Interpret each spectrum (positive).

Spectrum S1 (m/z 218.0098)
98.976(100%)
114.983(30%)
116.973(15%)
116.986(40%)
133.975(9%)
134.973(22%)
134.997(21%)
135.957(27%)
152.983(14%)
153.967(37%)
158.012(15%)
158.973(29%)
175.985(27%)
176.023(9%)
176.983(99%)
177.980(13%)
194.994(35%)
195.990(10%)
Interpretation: Likely inorganic or metal-containing ion. (p = 0.80) The spectrum may be mixed. It comes off at 1.7 min. Energy setting: 30.

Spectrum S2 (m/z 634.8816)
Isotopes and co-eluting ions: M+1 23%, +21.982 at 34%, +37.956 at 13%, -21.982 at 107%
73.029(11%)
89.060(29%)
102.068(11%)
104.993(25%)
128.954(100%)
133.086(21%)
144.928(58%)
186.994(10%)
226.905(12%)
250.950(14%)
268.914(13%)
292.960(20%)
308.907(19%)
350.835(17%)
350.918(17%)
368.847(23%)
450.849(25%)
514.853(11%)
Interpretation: Likely inorganic or metal-containing ion. (p = 0.65). It comes off at 1.2 min. Energy setting: 30.

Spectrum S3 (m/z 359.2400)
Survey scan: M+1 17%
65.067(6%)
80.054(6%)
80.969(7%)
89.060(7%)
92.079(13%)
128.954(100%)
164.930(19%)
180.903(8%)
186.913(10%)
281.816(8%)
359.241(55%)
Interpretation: Composition C17H36NaO6+; not identified further. This ion alone may not settle the call. Much of the strong signal is not assigned to this ion. It comes off at 1.2 min. Energy setting: 30.

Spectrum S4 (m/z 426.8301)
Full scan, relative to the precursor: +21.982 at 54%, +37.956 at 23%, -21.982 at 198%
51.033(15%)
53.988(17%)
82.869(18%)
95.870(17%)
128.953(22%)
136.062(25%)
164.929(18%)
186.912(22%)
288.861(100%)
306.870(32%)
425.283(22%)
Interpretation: Likely inorganic or metal-containing ion. (p = 0.65). It comes off at 1.4 min. Energy setting: 30.

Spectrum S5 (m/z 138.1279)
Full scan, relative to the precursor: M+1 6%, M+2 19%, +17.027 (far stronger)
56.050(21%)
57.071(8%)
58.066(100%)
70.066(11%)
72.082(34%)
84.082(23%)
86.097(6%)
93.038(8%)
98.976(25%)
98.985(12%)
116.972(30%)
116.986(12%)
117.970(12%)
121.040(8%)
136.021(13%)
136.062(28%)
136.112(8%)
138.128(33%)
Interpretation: Ion formula probably C9H16N+. A better scan would help confirm this. (p = 0.88). It comes off at 2.1 min. Energy setting: 30.
Peak formulas, by exact mass: 56.050 C3H6N+ (C6H10 lost) | 57.071 C4H9+ (C5H7N lost) | 58.066 C3H8N+ (C6H8 lost) | 70.066 C4H8N+ (C5H8 lost) | 72.082 C4H10N+ (C5H6 lost) | 84.082 C5H10N+ (C4H6 lost) | 86.097 C5H12N+ (C4H4 lost) | 138.128 C9H16N+ precursor

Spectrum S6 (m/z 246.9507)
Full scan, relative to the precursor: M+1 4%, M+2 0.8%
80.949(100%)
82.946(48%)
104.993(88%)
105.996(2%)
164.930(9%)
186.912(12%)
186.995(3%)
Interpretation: Likely inorganic or metal-containing ion. (p = 0.80). It comes off at 1.0 min. Energy setting: 30.

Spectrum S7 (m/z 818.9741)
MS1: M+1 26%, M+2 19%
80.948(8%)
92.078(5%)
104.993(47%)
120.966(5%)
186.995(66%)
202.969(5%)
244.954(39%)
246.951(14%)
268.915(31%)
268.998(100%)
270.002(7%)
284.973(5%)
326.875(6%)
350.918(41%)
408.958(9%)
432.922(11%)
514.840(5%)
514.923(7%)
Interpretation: Likely salt cluster ion: C18H27O18ClNa11+. (p = 0.75). It comes off at 1.1 min. Energy setting: 30.

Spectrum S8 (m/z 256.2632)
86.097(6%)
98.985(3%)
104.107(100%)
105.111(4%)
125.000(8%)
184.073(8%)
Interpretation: Ion formula probably C16H34NO+. (p = 0.63) The spectrum may be mixed. It comes off at 0.9 min. Energy setting: 30.
Peak formulas, by exact mass: 86.097 C5H12N+ (C11H22O lost) | 104.107 C5H14NO+ (C11H20 lost)

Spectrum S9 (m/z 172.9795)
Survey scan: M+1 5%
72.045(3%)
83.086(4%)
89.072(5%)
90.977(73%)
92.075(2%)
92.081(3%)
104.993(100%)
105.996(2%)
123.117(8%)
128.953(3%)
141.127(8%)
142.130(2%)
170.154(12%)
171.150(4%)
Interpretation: Likely salt cluster ion: C3H4O4Na3+. (p = 0.97). It comes off at 1.0 min. Energy setting: 30.

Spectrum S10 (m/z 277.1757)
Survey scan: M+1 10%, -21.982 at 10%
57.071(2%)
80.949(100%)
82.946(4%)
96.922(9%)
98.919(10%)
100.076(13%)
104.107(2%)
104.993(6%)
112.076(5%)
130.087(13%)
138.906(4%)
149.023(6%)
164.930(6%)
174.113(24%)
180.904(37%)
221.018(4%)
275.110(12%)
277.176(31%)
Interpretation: Ion formula probably C12H25N2O5+. This spectrum alone may not be enough to confirm it. Much of the strong signal is not assigned to this ion. It comes off at 1.0 min. Energy setting: 30.

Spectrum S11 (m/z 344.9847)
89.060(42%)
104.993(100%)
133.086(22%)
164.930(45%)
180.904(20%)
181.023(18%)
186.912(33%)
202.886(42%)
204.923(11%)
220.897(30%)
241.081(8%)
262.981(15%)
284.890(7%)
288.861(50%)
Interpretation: Likely inorganic or metal-containing ion. (p = 0.80) The spectrum may be mixed. It comes off at 1.2 min. Energy setting: 30.

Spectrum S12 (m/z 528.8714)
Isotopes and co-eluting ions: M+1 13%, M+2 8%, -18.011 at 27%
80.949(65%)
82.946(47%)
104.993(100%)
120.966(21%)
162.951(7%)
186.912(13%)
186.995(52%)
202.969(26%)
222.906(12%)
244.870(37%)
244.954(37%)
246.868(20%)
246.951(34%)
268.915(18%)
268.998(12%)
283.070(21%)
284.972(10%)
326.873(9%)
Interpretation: Likely inorganic or metal-containing ion. (p = 0.80). It comes off at 1.0 min. Energy setting: 30.

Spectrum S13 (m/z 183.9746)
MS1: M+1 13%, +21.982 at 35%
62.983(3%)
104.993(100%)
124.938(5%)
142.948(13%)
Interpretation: Likely salt cluster ion: C2H5NO4PNa2+. (p = 0.95). It comes off at 1.1 min. Energy setting: 30.

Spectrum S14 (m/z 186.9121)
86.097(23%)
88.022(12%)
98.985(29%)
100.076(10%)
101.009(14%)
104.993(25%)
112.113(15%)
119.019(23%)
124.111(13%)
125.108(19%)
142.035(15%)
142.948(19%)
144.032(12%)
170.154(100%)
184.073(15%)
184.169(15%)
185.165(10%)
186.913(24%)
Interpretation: No confident match or formula. The spectrum may be mixed. It comes off at 1.7 min. Energy setting: 30.

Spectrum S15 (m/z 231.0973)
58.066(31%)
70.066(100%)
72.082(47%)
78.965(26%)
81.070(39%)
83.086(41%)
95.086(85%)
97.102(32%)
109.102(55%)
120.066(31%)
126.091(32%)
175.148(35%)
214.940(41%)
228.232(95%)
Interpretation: Ion formula probably C9H15N2O5+. This spectrum alone may not be enough to confirm it. (p = 0.71) The spectrum may be mixed. It comes off at 0.9 min. Energy setting: 30.
Structure candidates for C9H14N2O5 [M+H]+, most likely first: H-Pro-Asp-OH, O=C(O)CC(NC(=O)C1CCCN1)C(=O)O 0.16 | Aspartyl-proline, NC(CC(=O)O)C(=O)N1CCCC1C(=O)O 0.05 | none of these 0.79
Peak formulas, by exact mass: 58.066 C3H8N+ (C6H7NO5 lost) | 70.066 C4H8N+ (C5H7NO5 lost) | 72.082 C4H10N+ (C5H5NO5 lost) | 81.070 C6H9+ (C3H6N2O5 lost) | 83.086 C6H11+ (C3H4N2O5 lost) | 95.086 C7H11+ (C2H4N2O5 lost) | 97.102 C7H13+ (C2H2N2O5 lost) | 109.102 C8H13+ (CH2N2O5 lost) | 120.066 C4H10NO3+ (C5H5NO2 lost) | 126.091 C7H12NO+ (C2H3NO4 lost)

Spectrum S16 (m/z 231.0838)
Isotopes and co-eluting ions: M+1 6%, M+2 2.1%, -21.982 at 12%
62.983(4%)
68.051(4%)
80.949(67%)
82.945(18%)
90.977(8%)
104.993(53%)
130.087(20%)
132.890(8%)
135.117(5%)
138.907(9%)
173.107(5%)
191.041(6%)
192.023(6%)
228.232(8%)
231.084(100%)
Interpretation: Unknown. It comes off at 1.0 min. Energy setting: 30.

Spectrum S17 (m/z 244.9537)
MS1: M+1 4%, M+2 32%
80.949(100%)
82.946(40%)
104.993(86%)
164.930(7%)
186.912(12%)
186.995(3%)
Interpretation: Likely inorganic or metal-containing ion. (p = 0.80). It comes off at 1.0 min. Energy setting: 30.

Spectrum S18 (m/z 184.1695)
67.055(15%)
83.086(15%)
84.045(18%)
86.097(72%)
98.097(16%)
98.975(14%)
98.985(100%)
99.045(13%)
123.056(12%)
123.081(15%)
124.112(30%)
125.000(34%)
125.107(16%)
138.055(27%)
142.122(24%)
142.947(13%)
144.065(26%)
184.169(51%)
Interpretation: Ion formula probably C11H22NO+. The spectrum may be mixed. It comes off at 0.9 min. Energy setting: 30.

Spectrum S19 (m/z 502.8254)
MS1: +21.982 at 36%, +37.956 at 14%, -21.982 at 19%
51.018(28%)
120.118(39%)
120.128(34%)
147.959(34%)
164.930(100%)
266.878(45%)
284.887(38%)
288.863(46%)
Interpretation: Likely inorganic or metal-containing ion. (p = 0.65). It comes off at 1.6 min. Energy setting: 30.

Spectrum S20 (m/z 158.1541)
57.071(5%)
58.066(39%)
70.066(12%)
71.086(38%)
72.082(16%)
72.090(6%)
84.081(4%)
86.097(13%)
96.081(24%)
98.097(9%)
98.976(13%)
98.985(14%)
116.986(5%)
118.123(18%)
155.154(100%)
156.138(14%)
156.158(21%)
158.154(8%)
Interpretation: Likely formula C9H19NO ([M+H]+, ion C9H20NO+). The spectrum may be mixed. It comes off at 2.1 min. Energy setting: 30.

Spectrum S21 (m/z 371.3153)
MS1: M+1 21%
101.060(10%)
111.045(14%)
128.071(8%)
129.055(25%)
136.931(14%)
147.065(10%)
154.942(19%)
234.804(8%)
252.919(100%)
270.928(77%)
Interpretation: Composition C22H43O4+; not identified further. A better scan would help confirm this. Much of the strong signal is not assigned to this ion. It comes off at 0.9 min. Energy setting: 30.

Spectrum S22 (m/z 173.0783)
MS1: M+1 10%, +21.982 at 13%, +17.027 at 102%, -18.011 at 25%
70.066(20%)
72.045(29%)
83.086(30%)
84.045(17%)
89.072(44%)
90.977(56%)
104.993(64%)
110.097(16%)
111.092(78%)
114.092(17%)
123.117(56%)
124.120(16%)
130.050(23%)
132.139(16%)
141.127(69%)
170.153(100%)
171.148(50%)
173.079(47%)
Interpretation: Low-mass fragments fit 130.050 C5H8NO3+. It comes off at 1.0 min. Energy setting: 30.

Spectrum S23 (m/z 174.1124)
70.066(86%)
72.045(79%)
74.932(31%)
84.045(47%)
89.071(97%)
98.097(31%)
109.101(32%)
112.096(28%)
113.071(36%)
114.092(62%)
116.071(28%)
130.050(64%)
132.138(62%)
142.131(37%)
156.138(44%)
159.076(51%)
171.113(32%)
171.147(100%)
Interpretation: Likely formula C8H15NO3 ([M+H]+, ion C8H16NO3+). The spectrum may be mixed. It comes off at 1.0 min. Energy setting: 30.

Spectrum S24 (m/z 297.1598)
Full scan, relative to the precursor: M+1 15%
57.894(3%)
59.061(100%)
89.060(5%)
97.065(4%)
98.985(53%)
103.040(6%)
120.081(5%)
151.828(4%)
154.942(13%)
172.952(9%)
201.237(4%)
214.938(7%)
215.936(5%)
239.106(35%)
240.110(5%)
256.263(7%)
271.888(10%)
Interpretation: Low-mass fragments fit 120.081 C8H10N+, 103.040 C4H7O3+. It comes off at 0.9 min. Energy setting: 30.

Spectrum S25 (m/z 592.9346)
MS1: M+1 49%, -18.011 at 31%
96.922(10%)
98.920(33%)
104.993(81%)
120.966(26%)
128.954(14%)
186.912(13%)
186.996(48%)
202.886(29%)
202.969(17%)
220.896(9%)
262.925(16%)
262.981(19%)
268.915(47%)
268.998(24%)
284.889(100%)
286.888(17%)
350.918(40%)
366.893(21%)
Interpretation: Likely inorganic or metal-containing ion. (p = 0.80). It comes off at 1.1 min. Energy setting: 30.

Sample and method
Species: Homo sapiens
MS platform: Thermo Q Exactive Orbitrap
Study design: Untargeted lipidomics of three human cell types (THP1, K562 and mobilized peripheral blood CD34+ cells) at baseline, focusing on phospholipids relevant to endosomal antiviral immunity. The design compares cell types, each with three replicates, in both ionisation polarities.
Material: cultured cells
Strain: mobilized peripheral blood CD34+ cells
This injection: group: mPB-CD34+; chromatography: Reversed phase; ACQUITY UPLC HSS T3 (150 x 2.1mm,1.8um)
Study: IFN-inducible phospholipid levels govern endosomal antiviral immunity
